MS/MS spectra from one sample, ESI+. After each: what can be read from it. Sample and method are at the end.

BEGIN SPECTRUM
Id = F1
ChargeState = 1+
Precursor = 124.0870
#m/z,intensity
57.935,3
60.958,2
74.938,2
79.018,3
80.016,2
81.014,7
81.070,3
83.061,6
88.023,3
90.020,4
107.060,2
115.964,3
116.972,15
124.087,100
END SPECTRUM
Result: Composition C6H10N3+; not identified further. Observed at 448 s.

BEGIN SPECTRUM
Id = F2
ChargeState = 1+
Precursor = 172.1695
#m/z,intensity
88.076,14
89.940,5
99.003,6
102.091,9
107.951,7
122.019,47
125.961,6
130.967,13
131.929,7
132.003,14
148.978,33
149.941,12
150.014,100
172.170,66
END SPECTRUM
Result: C10H22NO+; most likely C10H21NO as [M+H]+. No structure assigned. Some main peaks are unassigned, so the spectrum may be mixed. Observed at 302 s.

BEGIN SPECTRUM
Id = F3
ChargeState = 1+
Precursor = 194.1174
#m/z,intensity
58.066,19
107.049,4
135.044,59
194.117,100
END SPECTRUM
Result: [M]+ of C11H16NO2; best candidate, uncertain: (4-carboxyphenyl)methyl-trimethylazanium, C[N+](C)(C)Cc1ccc(C(=O)O)cc1. Estimated probability 0.58. Observed at 396 s.
Structure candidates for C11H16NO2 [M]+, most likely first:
- (4-carboxyphenyl)methyl-trimethylazanium, C[N+](C)(C)Cc1ccc(C(=O)O)cc1, p=58%
- (3-carboxyphenyl)methyl-trimethylazanium, C[N+](C)(C)Cc1cccc(C(=O)O)c1, p=6%
- none of these, p=36%
Annotated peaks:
- 58.066 = C3H8N+
- 107.049 = C7H7O+ (C4H9NO lost)
- 135.044 = C8H7O2+ (C3H9N lost)
- 194.117 = C11H16NO2+ (precursor)

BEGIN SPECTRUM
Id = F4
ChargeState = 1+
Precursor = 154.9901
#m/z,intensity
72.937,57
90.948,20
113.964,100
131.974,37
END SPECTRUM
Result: Likely inorganic or metal-containing ion. Estimated probability 0.80. Observed at 406 s.

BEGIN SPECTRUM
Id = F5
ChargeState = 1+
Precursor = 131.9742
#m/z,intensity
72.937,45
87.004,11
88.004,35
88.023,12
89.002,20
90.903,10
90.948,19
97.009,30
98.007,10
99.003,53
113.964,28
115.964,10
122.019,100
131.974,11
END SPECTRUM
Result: Likely inorganic or metal-containing ion. Estimated probability 0.80. Observed at 297 s.

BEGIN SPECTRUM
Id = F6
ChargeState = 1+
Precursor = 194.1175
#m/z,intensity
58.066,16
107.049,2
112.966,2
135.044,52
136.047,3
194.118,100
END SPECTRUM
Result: [M]+ of C11H16NO2; best candidate, uncertain: (4-carboxyphenyl)methyl-trimethylazanium, C[N+](C)(C)Cc1ccc(C(=O)O)cc1. Estimated probability 0.58. Observed at 457 s.
Structure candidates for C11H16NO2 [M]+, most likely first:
- (4-carboxyphenyl)methyl-trimethylazanium, C[N+](C)(C)Cc1ccc(C(=O)O)cc1, p=58%
- (3-carboxyphenyl)methyl-trimethylazanium, C[N+](C)(C)Cc1cccc(C(=O)O)c1, p=6%
- none of these, p=36%
Annotated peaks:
- 58.066 = C3H8N+
- 107.049 = C7H7O+ (C4H9NO lost)
- 135.044 = C8H7O2+ (C3H9N lost)
- 194.118 = C11H16NO2+ (precursor)

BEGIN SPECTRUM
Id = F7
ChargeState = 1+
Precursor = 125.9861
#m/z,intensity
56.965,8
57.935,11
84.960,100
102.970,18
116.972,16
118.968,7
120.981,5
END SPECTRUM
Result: Likely inorganic or metal-containing ion. Estimated probability 0.80. Observed at 465 s.

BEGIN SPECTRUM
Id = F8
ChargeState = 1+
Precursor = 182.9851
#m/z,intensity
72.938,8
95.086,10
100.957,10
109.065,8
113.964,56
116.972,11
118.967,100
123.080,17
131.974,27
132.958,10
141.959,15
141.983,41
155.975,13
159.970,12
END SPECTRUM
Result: Likely inorganic or metal-containing ion. Estimated probability 0.80. Observed at 432 s.

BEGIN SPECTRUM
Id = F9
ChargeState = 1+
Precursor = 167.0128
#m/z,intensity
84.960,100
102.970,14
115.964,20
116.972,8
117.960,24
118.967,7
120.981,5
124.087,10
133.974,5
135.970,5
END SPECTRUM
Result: Likely inorganic or metal-containing ion. Estimated probability 0.80. Observed at 463 s.

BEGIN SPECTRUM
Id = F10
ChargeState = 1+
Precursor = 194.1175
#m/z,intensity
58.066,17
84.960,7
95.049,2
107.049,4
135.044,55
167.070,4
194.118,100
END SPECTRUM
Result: [M]+ of C11H16NO2; best candidate, uncertain: (4-carboxyphenyl)methyl-trimethylazanium, C[N+](C)(C)Cc1ccc(C(=O)O)cc1. Estimated probability 0.56. Observed at 336 s.
Structure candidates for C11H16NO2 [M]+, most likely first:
- (4-carboxyphenyl)methyl-trimethylazanium, C[N+](C)(C)Cc1ccc(C(=O)O)cc1, p=56%
- (3-carboxyphenyl)methyl-trimethylazanium, C[N+](C)(C)Cc1cccc(C(=O)O)c1, p=6%
- none of these, p=38%
Annotated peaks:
- 58.066 = C3H8N+
- 95.049 = C6H7O+ (C5H9NO lost)
- 107.049 = C7H7O+ (C4H9NO lost)
- 135.044 = C8H7O2+ (C3H9N lost)
- 194.118 = C11H16NO2+ (precursor)

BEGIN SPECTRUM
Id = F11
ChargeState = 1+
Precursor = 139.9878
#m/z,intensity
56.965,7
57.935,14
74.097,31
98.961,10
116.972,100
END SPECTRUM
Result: Likely inorganic or metal-containing ion. Estimated probability 0.80. Observed at 464 s.

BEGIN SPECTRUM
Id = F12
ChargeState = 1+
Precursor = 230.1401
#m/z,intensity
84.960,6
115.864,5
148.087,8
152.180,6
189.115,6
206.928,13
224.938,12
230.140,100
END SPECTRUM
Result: Ion formula probably C12H16N5+. A better scan would help confirm this. Observed at 376 s.

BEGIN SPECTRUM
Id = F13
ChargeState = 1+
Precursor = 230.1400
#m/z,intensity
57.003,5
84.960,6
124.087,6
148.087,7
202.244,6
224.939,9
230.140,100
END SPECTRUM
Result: Ion formula probably C12H16N5+. A better scan would help confirm this. Observed at 407 s.

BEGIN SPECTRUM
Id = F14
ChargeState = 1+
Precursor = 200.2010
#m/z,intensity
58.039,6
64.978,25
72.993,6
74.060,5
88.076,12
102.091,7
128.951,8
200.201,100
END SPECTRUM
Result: C12H26NO+; most likely C12H25NO as [M+H]+. No structure assigned. Observed at 356 s.

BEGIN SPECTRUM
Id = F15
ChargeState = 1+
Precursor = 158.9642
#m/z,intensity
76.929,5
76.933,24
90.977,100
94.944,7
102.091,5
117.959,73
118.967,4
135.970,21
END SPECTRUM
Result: Likely inorganic or metal-containing ion. Estimated probability 0.80. Observed at 448 s.

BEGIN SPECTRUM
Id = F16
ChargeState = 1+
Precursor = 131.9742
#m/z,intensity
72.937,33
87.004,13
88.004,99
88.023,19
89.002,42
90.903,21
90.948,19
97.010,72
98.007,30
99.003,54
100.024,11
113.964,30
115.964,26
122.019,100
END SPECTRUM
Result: Likely inorganic or metal-containing ion. A better scan would help confirm this. Estimated probability 0.78. Observed at 347 s.

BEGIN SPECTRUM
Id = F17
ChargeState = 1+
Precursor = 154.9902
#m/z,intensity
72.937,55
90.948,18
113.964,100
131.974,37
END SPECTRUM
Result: Likely inorganic or metal-containing ion. Estimated probability 0.80. Observed at 373 s.

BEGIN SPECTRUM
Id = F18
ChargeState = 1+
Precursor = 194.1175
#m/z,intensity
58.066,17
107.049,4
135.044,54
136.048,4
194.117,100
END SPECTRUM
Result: [M]+ of C11H16NO2; best candidate, uncertain: (4-carboxyphenyl)methyl-trimethylazanium, C[N+](C)(C)Cc1ccc(C(=O)O)cc1. Estimated probability 0.57. Observed at 427 s.
Structure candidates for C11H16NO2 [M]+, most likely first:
- (4-carboxyphenyl)methyl-trimethylazanium, C[N+](C)(C)Cc1ccc(C(=O)O)cc1, p=57%
- (3-carboxyphenyl)methyl-trimethylazanium, C[N+](C)(C)Cc1cccc(C(=O)O)c1, p=6%
- none of these, p=37%
Annotated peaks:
- 58.066 = C3H8N+
- 107.049 = C7H7O+ (C4H9NO lost)
- 135.044 = C8H7O2+ (C3H9N lost)
- 194.117 = C11H16NO2+ (precursor)

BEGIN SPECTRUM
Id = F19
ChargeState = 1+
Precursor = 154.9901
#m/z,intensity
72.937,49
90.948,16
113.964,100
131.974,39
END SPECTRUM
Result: Likely inorganic or metal-containing ion. Estimated probability 0.80. Observed at 436 s.

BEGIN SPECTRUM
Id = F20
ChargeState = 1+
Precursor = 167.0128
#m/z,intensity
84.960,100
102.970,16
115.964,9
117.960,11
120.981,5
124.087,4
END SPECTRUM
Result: Likely inorganic or metal-containing ion. Estimated probability 0.80. Observed at 433 s.

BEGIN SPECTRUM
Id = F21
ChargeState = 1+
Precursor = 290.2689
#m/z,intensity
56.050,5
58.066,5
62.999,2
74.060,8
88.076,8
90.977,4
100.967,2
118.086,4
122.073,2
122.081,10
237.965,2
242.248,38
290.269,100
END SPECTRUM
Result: C16H36NO3+; most likely C16H35NO3 as [M+H]+. No structure assigned. Estimated probability 0.88. Observed at 305 s.
Structure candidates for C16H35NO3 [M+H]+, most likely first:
- N,N-bis(2-hydroxyethyl)dodecan-1-amine oxide, CCCCCCCCCCCC[N+]([O-])(CCO)CCO, p=49%
- none of these, p=51%
Annotated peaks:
- 56.050 = C3H6N+
- 58.066 = C3H8N+
- 74.060 = C3H8NO+
- 88.076 = C4H10NO+
- 118.086 = C5H12NO2+
- 122.081 = C4H12NO3+
- 242.248 = C15H32NO+ (CH4O2 lost)
- 290.269 = C16H36NO3+ (precursor)

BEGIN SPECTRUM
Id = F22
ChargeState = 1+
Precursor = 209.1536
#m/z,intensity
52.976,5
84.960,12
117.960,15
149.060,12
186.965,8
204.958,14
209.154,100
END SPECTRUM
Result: Ion formula probably C13H21O2+. Observed at 301 s.

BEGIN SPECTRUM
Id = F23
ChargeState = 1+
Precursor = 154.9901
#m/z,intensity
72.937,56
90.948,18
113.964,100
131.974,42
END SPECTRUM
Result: Likely inorganic or metal-containing ion. Estimated probability 0.80. Observed at 342 s.

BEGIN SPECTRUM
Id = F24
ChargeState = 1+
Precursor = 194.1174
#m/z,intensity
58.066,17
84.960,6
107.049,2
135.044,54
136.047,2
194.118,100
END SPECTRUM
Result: [M]+ of C11H16NO2; best candidate, uncertain: (4-carboxyphenyl)methyl-trimethylazanium, C[N+](C)(C)Cc1ccc(C(=O)O)cc1. Estimated probability 0.57. Observed at 306 s.
Structure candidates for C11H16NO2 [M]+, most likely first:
- (4-carboxyphenyl)methyl-trimethylazanium, C[N+](C)(C)Cc1ccc(C(=O)O)cc1, p=57%
- (3-carboxyphenyl)methyl-trimethylazanium, C[N+](C)(C)Cc1cccc(C(=O)O)c1, p=6%
- none of these, p=37%
Annotated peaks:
- 58.066 = C3H8N+
- 107.049 = C7H7O+ (C4H9NO lost)
- 135.044 = C8H7O2+ (C3H9N lost)
- 194.118 = C11H16NO2+ (precursor)

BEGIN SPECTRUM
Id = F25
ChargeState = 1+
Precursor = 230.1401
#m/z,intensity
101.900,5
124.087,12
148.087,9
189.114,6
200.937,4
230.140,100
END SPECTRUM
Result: Ion formula probably C12H16N5+. Estimated probability 0.60. Observed at 437 s.
Annotated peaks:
- 124.087 = C6H10N3+
- 148.087 = C8H10N3+ (C4H6N2 lost)
- 189.114 = C10H13N4+ (C2H3N lost)
- 230.140 = C12H16N5+ (precursor)

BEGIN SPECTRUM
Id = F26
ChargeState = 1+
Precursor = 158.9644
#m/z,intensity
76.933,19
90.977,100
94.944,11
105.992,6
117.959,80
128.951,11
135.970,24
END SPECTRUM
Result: Likely inorganic or metal-containing ion. Estimated probability 0.80. Observed at 417 s.

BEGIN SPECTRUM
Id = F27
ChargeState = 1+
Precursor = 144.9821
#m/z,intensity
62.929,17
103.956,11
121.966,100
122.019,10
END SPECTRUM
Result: Likely inorganic or metal-containing ion. Estimated probability 0.80. Observed at 460 s.

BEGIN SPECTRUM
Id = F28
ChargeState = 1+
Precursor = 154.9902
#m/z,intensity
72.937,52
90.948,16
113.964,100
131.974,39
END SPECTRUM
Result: Likely inorganic or metal-containing ion. Estimated probability 0.80. Observed at 312 s.

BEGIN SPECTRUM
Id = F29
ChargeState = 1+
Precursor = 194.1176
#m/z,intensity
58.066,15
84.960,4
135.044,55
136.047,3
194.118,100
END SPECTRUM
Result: [M]+ of C11H16NO2; best candidate, uncertain: (4-carboxyphenyl)methyl-trimethylazanium, C[N+](C)(C)Cc1ccc(C(=O)O)cc1. Estimated probability 0.57. Observed at 366 s.
Structure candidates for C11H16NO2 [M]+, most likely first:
- (4-carboxyphenyl)methyl-trimethylazanium, C[N+](C)(C)Cc1ccc(C(=O)O)cc1, p=57%
- (3-carboxyphenyl)methyl-trimethylazanium, C[N+](C)(C)Cc1cccc(C(=O)O)c1, p=6%
- none of these, p=37%
Annotated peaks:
- 58.066 = C3H8N+
- 135.044 = C8H7O2+ (C3H9N lost)
- 194.118 = C11H16NO2+ (precursor)

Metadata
Mass spectrometer: Q Exactive
Run type: standard
Method: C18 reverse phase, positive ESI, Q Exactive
Title: SD Zoo - Rhino fecal samples 2019
